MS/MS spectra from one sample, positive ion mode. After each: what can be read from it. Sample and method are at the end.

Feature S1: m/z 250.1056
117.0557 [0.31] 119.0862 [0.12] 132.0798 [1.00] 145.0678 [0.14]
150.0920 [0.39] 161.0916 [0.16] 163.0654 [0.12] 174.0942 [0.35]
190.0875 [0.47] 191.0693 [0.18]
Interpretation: Low-mass fragments fit 150.0920 C9H12NO+, 119.0862 C9H11+. Retention time: 175 s.

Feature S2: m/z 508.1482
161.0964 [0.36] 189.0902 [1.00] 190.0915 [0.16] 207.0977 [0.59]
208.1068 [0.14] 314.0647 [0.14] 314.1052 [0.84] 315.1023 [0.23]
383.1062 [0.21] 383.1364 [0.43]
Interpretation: Tentative composition C20H30NO12S+. (p = 0.53). Retention time: 179 s.
Peaks:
161.0964: C11H13O+
189.0902: C12H13O2+
314.1052: C14H20NO5S+
315.1023: C18H19O3S+
383.1062: C13H21NO12+•
383.1364: C15H27O9S+

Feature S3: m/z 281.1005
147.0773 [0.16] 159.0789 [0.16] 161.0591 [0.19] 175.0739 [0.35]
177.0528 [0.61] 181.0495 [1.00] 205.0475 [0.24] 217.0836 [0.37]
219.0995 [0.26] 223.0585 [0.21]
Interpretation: Mass differences fit CH2O2 + H2O to 217.0836. Retention time: 188 s.

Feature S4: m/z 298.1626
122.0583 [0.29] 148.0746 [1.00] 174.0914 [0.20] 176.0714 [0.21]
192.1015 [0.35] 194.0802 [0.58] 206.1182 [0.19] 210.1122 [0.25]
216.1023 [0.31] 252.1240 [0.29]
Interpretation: Ranked ion formulas (unconfirmed): C15H24NO5+ 0.14. Retention time: 188 s.

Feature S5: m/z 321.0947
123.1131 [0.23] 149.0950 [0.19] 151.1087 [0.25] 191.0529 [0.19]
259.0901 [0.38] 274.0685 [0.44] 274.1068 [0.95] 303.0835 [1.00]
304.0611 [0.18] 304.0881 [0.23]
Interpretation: Tentative composition C14H18NaO7+. Retention time: 188 s.

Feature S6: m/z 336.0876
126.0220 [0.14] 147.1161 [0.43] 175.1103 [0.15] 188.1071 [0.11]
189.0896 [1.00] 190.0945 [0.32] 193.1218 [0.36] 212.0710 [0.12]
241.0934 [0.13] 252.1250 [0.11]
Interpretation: Low-mass fragments fit 147.1161 C11H15+. Retention time: 207 s.

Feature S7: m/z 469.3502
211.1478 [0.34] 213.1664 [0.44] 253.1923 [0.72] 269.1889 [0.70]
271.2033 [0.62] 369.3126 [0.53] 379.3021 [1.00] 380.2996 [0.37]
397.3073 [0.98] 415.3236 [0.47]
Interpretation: Tentative composition C27H49O6+. This scan alone may not settle the call. Some main peaks are unassigned, so the spectrum may be mixed. Retention time: 245 s.

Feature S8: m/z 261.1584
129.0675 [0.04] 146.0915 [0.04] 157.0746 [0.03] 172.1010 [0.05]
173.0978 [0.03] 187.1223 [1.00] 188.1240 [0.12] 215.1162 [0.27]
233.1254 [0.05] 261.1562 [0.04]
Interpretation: Tentative composition C15H21N2O2+. (p = 0.56). Retention time: 264 s.
Peaks:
187.1223: C12H15N2+ (loss of C3H6O2)
215.1162: C13H15N2O+ (loss of C2H6O)

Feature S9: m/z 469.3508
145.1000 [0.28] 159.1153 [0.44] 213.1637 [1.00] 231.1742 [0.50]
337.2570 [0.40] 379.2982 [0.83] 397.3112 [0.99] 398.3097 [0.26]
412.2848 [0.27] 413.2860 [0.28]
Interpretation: Likely formula C27H48O6 ([M+H]+, ion C27H49O6+). Class: Steroids and steroid derivatives. This scan alone may not settle the call. (p = 0.92). Retention time: 271 s.
Chance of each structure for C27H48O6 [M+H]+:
0.08 CC(C(O)CCC(C)(O)CO)C1CCC2C3C(O)CC4CC(O)CCC4(C)C3CC(O)C12C (in silico)
0.04 CC(C(O)CCC(CO)CO)C1CCC2C3C(O)CC4CC(O)CCC4(C)C3CC(O)C12C (in silico)
0.88 something else
Peaks:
145.1000: C11H13+
213.1637: C16H21+
231.1742: C16H23O+
337.2570: C17H37O6+
379.2982: C27H39O+ (loss of H10O5)
397.3112: C27H41O2+ (loss of H8O4)

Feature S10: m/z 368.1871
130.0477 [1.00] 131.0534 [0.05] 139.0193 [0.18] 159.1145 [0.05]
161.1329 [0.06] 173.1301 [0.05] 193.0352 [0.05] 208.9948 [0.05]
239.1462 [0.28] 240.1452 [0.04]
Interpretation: Mass differences fit C5H7NO3 to 239.1462. Low-mass fragments fit 161.1329 C12H17+. Retention time: 331 s.

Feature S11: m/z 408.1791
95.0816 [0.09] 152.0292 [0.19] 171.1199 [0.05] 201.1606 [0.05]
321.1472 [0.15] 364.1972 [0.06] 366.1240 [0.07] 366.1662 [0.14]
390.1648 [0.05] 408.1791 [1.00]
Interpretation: Not annotated. Retention time: 331 s.

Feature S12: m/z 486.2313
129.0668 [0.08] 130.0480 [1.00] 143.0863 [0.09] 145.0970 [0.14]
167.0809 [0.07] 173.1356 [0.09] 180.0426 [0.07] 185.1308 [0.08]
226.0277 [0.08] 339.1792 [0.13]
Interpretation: Low-mass fragments fit 143.0863 C11H11+. Retention time: 344 s.

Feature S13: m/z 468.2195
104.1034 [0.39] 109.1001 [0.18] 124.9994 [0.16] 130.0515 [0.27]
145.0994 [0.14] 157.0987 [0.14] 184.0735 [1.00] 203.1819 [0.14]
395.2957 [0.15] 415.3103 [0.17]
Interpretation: No annotation. Retention time: 345 s.

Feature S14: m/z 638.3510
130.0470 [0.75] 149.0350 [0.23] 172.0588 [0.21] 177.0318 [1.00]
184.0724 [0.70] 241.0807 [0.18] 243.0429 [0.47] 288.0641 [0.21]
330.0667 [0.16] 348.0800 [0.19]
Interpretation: Unknown. Retention time: 349 s.

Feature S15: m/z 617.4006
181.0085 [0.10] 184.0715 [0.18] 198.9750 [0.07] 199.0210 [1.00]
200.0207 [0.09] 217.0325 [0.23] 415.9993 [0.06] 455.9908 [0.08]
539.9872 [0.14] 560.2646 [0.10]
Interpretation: Tentative composition C34H58NaO8+. Class: Steroids and steroid derivatives. (p = 0.56). Retention time: 412 s.
Peaks:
199.0210: C6H8NaO6+

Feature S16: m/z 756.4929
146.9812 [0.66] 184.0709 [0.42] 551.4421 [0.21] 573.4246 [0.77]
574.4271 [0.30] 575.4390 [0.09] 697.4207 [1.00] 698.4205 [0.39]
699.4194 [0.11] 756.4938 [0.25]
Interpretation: Likely formula C42H72NO7P ([M+Na]+, ion C42H72NNaO7P+). Class: Glycerophospholipids. (p = 0.76). Retention time: 480 s.
Peaks:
146.9812: C2H5NaO4P+
697.4207: C39H63NaO7P+ (loss of C3H9N)
699.4194: C38H63NNaO7P+•
756.4938: C42H72NNaO7P+ (precursor)

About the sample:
Source given for the study: animalia
Acquired on: maXis
Preparation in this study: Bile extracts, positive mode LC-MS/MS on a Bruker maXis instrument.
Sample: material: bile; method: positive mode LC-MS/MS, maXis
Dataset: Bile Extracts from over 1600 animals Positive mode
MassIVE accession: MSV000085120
